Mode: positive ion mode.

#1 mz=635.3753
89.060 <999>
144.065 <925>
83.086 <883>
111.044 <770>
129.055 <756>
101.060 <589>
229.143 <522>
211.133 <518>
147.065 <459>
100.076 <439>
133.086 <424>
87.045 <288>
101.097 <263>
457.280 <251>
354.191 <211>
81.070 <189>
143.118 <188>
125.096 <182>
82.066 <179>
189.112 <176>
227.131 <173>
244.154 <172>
Best ion formula, uncertain: C35H51N6O3S+. This spectrum alone may not be enough to confirm it. Estimated probability 0.59. It comes off at 291 s.
Chance of each structure for C35H50N6O3S [M+H]+: CC(C)c1nc(CN(C)C(=O)NC(CCN2CCOCC2)C(=O)NC(CCC(N)Cc2ccccc2)Cc2ccccc2)cs1 40% | something else 60%
Peak assignments: 81.070 C6H9+ | 82.066 C5H8N+ | 83.086 C6H11+ | 87.045 C4H7O2+ | 100.076 C5H10NO+ | 101.060 C5H9O2+ | 101.097 C6H13O+ | 111.044 C6H7O2+ | 125.096 C8H13O+ | 129.055 C6H9O3+ | 143.118 C7H15N2O+ | 144.065 C6H10NO3+ | 211.133 C12H19O3+ | 227.131 C15H17NO+• | 354.191 C22H28NOS+ | 457.280 C28H41O3S+

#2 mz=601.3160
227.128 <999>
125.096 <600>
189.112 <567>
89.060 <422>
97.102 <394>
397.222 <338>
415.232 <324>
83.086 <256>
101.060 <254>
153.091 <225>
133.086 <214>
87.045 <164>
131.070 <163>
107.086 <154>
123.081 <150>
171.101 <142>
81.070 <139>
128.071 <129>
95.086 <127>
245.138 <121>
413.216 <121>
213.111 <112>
By mass alone: 125.096 C8H13O+, 123.081 C8H11O+, 107.086 C8H11+, 101.060 C5H9O2+, 97.102 C7H13+, 95.086 C7H11+, 89.060 C4H9O2+, 87.045 C4H7O2+, 83.086 C6H11+, 81.070 C6H9+. Possible markers: 89.060 (polyethylene glycol unit). It comes off at 291 s.

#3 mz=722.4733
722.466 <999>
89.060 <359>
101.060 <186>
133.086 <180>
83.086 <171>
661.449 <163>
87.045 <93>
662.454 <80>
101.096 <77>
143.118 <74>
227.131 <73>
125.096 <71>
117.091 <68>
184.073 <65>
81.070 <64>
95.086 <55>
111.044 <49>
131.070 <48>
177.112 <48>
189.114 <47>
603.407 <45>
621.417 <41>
By mass alone: 125.096 C8H13O+, 117.091 C6H13O2+, 111.044 C6H7O2+, 101.096 C6H13O+, 101.060 C5H9O2+, 95.086 C7H11+, 89.060 C4H9O2+, 87.045 C4H7O2+, 83.086 C6H11+, 81.070 C6H9+. Possible markers: 89.060 (polyethylene glycol unit). Formula candidates: C40H69NO8P+ (score 0.22, explains 95%). It comes off at 289 s.

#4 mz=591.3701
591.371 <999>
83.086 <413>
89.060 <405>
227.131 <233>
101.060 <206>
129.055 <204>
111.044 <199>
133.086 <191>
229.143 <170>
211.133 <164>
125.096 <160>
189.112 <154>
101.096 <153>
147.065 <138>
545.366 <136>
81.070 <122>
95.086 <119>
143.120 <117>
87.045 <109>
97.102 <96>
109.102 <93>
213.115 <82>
Mass differences fit CH2O2 to 545.366. By mass alone: 129.055 C6H9O3+, 125.096 C8H13O+, 111.044 C6H7O2+, 109.102 C8H13+, 101.096 C6H13O+, 101.060 C5H9O2+, 97.102 C7H13+, 95.086 C7H11+, 89.060 C4H9O2+, 87.045 C4H7O2+, 83.086 C6H11+, 81.070 C6H9+. Possible markers: 89.060 (polyethylene glycol unit). It comes off at 294 s.

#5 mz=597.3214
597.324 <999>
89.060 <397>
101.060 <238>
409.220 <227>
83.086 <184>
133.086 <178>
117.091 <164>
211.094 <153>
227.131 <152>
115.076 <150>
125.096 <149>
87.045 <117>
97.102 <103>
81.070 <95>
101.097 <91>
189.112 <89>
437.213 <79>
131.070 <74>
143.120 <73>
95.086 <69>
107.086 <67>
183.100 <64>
Best ion formula, uncertain: C29H50NaO11+. It comes off at 289 s.
Peak assignments: 81.070 C6H9+ | 83.086 C6H11+ | 87.045 C4H7O2+ | 89.060 C4H9O2+ | 95.086 C7H11+ | 97.102 C7H13+ | 101.060 C5H9O2+ | 101.097 C6H13O+ | 107.086 C8H11+ | 115.076 C6H11O2+ | 117.091 C6H13O2+ | 125.096 C8H13O+ | 183.100 C8H16NaO3+ | 189.112 C9H17O4+ | 211.094 C9H16NaO4+ | 409.220 C20H34NaO7+ | 597.324 C29H50NaO11+ (precursor)

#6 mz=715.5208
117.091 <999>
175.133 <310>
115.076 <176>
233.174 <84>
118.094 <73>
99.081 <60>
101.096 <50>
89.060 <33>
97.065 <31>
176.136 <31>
Tentatively PPG (12), CC(O)COC(C)COC(C)COC(C)COC(C)COC(C)COC(C)COC(C)COC(C)COC(C)COC(C)COC(C)CO (C36H74O13, [M+H]+). Estimated probability 0.68. It comes off at 297 s.
Chance of each structure for C36H74O13 [M+H]+: PPG (12), CC(O)COC(C)COC(C)COC(C)COC(C)COC(C)COC(C)COC(C)COC(C)COC(C)COC(C)COC(C)CO 68% | something else 32%
Peak assignments: 99.081 C6H11O+ | 101.096 C6H13O+ | 115.076 C6H11O2+ | 117.091 C6H13O2+ | 175.133 C9H19O3+ | 233.174 C12H25O4+

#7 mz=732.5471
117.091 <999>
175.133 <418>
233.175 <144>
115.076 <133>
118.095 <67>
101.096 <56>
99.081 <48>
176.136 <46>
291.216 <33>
Tentatively PPG (12), CC(O)COC(C)COC(C)COC(C)COC(C)COC(C)COC(C)COC(C)COC(C)COC(C)COC(C)COC(C)CO (C36H74O13, [M+NH4]+). Likely class: Organooxygen compounds. Estimated probability 0.69. It comes off at 297 s.
Chance of each structure for C36H74O13 [M+NH4]+: PPG (12), CC(O)COC(C)COC(C)COC(C)COC(C)COC(C)COC(C)COC(C)COC(C)COC(C)COC(C)COC(C)CO 69% | OCCCOCCCOCCCOCCCOCCCOCCCOCCCOCCCOCCCOCCCOCCCOCCCO 5% | something else 26%
Peak assignments: 99.081 C6H11O+ | 101.096 C6H13O+ | 115.076 C6H11O2+ | 117.091 C6H13O2+ | 175.133 C9H19O3+ | 233.175 C12H25O4+

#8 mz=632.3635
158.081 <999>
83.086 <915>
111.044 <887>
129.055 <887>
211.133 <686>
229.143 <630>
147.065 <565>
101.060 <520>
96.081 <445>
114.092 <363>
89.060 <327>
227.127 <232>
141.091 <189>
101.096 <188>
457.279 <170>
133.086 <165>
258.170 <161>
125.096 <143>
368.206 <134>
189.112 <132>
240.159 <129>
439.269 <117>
Formula candidates: C31H54NO12+ (score 0.65, explains 96%). Assuming C31H54NO12+: fragments: 457.279 C24H41O8+, 439.269 C24H39O7+, 368.206 C19H30NO6+, 258.170 C13H24NO4+, 240.159 C13H22NO3+, 229.143 C12H21O4+, 211.133 C12H19O3+, 189.112 C9H17O4+, 158.081 C7H12NO3+, 147.065 C6H11O4+, 141.091 C8H13O2+, 129.055 C6H9O3+, 125.096 C8H13O+, 111.044 C6H7O2+, 101.096 C6H13O+, 101.060 C5H9O2+, 89.060 C4H9O2+, 83.086 C6H11+. It comes off at 296 s.

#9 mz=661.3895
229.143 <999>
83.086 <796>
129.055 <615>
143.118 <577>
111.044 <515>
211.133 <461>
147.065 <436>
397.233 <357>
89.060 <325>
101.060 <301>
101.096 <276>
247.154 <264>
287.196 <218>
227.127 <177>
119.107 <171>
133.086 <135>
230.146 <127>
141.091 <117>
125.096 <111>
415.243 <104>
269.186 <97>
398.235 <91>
By mass alone: 129.055 C6H9O3+, 125.096 C8H13O+, 119.107 C6H15O2+, 111.044 C6H7O2+, 101.096 C6H13O+, 101.060 C5H9O2+, 89.060 C4H9O2+, 83.086 C6H11+. Possible markers: 89.060 (polyethylene glycol unit). Formula candidates: C32H57N2O12+ (score 0.08, explains 93%). It comes off at 290 s.

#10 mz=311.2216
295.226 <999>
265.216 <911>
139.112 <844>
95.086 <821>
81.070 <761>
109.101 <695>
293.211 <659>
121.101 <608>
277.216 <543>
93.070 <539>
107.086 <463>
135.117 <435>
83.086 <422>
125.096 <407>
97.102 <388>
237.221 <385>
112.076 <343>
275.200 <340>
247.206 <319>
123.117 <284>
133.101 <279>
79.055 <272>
The ion is C18H31O4+. Estimated probability 0.99. It comes off at 296 s.
Peak assignments: 79.055 C6H7+ | 81.070 C6H9+ | 83.086 C6H11+ | 93.070 C7H9+ | 95.086 C7H11+ | 97.102 C7H13+ | 107.086 C8H11+ | 109.101 C8H13+ | 121.101 C9H13+ | 123.117 C9H15+ | 125.096 C8H13O+ | 135.117 C10H15+ | 139.112 C9H15O+ | 237.221 C16H29O+ (C2H2O3 lost) | 247.206 C17H27O+ (CH2O2 + H2O lost) | 265.216 C17H29O2+ (CH2O2 lost) | 275.200 C18H27O2+ (2 H2O lost) | 293.211 C18H29O3+ (H2O lost)

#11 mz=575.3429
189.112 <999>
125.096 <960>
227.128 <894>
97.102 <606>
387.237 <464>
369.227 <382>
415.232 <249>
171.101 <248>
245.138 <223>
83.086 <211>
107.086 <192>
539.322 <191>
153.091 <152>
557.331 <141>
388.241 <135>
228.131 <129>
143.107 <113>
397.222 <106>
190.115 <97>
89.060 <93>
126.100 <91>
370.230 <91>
Best ion formula, uncertain: C29H51O11+. It comes off at 289 s.
Peak assignments: 83.086 C6H11+ | 89.060 C4H9O2+ | 97.102 C7H13+ | 107.086 C8H11+ | 125.096 C8H13O+ | 143.107 C8H15O2+ | 153.091 C9H13O2+ | 171.101 C9H15O3+ | 189.112 C9H17O4+ | 227.128 C12H19O4+ | 245.138 C12H21O5+ | 369.227 C20H33O6+ | 387.237 C20H35O7+ | 397.222 C21H33O7+ | 415.232 C21H35O8+ | 539.322 C29H47O9+ (2 H2O lost) | 557.331 C29H49O10+ (H2O lost)

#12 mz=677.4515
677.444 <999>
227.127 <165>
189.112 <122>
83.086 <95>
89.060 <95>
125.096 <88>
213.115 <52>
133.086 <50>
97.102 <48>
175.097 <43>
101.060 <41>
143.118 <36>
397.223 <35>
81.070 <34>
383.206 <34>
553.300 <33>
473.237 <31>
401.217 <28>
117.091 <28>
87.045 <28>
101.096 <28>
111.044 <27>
By mass alone: 125.096 C8H13O+, 117.091 C6H13O2+, 111.044 C6H7O2+, 101.096 C6H13O+, 101.060 C5H9O2+, 97.102 C7H13+, 89.060 C4H9O2+, 87.045 C4H7O2+, 83.086 C6H11+, 81.070 C6H9+. Possible markers: 89.060 (polyethylene glycol unit). It comes off at 296 s.

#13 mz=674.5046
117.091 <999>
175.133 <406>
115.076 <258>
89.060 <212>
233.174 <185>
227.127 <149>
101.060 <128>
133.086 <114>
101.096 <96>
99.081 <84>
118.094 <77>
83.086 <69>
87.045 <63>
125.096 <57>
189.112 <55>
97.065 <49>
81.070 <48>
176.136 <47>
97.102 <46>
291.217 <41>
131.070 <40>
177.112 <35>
Tentatively PPG (11), CC(O)COC(C)COC(C)COC(C)COC(C)COC(C)COC(C)COC(C)COC(C)COC(C)COC(C)CO (C33H68O12, [M+NH4]+). Likely class: Organooxygen compounds. Estimated probability 0.51. It comes off at 293 s.
Chance of each structure for C33H68O12 [M+NH4]+: PPG (11), CC(O)COC(C)COC(C)COC(C)COC(C)COC(C)COC(C)COC(C)COC(C)COC(C)COC(C)CO 51% | something else 49%
Peak assignments: 81.070 C6H9+ | 83.086 C6H11+ | 87.045 C4H7O2+ | 89.060 C4H9O2+ | 97.065 C6H9O+ | 97.102 C7H13+ | 99.081 C6H11O+ | 101.060 C5H9O2+ | 101.096 C6H13O+ | 115.076 C6H11O2+ | 117.091 C6H13O2+ | 125.096 C8H13O+ | 175.133 C9H19O3+ | 189.112 C9H17O4+ | 233.174 C12H25O4+ | 291.217 C15H31O5+

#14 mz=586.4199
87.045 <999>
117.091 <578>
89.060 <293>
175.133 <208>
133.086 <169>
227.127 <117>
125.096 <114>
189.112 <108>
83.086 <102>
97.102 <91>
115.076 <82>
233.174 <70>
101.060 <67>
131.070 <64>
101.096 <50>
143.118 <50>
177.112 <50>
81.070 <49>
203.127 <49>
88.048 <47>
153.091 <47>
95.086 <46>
By mass alone: 125.096 C8H13O+, 117.091 C6H13O2+, 115.076 C6H11O2+, 101.060 C5H9O2+, 97.102 C7H13+, 89.060 C4H9O2+, 87.045 C4H7O2+, 83.086 C6H11+. Possible markers: 89.060 (polyethylene glycol unit). It comes off at 292 s.

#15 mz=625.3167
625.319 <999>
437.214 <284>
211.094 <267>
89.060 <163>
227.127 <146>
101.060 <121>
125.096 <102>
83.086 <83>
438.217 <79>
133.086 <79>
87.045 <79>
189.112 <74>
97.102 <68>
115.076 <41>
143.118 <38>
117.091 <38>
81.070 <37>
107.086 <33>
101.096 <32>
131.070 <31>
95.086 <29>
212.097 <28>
Best ion formula, uncertain: C30H50NaO12+. It comes off at 293 s.
Peak assignments: 81.070 C6H9+ | 83.086 C6H11+ | 87.045 C4H7O2+ | 89.060 C4H9O2+ | 95.086 C7H11+ | 97.102 C7H13+ | 101.060 C5H9O2+ | 101.096 C6H13O+ | 107.086 C8H11+ | 115.076 C6H11O2+ | 117.091 C6H13O2+ | 125.096 C8H13O+ | 189.112 C9H17O4+ | 211.094 C9H16NaO4+ | 437.214 C21H34NaO8+ | 625.319 C30H50NaO12+ (precursor)

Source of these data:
Listed for the study as a whole: Homo sapiens, environmental samples
Acquired on: Orbitrap (Q-Exactive)
Study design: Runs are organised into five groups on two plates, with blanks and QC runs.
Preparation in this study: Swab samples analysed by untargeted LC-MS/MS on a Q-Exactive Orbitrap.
Material: swab
